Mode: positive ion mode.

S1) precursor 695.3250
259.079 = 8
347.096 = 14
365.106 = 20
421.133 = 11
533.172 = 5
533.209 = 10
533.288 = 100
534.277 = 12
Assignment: Ion formula probably C33H52NaO14+. Confidence 0.51. Retention time: 912 s.
Peak formulas, by exact mass: 259.079 C9H16NaO7+; 347.096 C12H20NaO10+; 365.106 C12H22NaO11+; 421.133 C15H26NaO12+

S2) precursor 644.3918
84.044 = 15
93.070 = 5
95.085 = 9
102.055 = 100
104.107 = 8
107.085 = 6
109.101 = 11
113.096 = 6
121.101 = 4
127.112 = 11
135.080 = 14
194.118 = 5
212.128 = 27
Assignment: Fragments with one fitting formula: 135.080 C9H11O+, 127.112 C8H15O+, 113.096 C7H13O+, 109.101 C8H13+, 107.085 C8H11+, 104.107 C5H14NO+, 102.055 C4H8NO2+, 95.085 C7H11+, 93.070 C7H9+, 84.044 C4H6NO+. Commonly read as 84.044 (glutamate or glutamine fragment), though other structures fit. Retention time: 909 s.

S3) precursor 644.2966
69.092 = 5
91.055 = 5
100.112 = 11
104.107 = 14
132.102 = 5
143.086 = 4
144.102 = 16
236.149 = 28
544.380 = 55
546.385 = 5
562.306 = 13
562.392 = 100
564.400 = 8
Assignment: Fragments with one fitting formula: 144.102 C7H14NO2+, 104.107 C5H14NO+, 100.112 C6H14N+. Retention time: 901 s.

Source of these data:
Source given for the study: environmental samples
Acquired on: Q Exactive
Preparation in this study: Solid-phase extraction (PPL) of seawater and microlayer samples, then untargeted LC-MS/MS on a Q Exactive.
Material: total organic matter
Setting: seaspray mesocosm
Extract: solid-phase extraction (PPL)
Dataset: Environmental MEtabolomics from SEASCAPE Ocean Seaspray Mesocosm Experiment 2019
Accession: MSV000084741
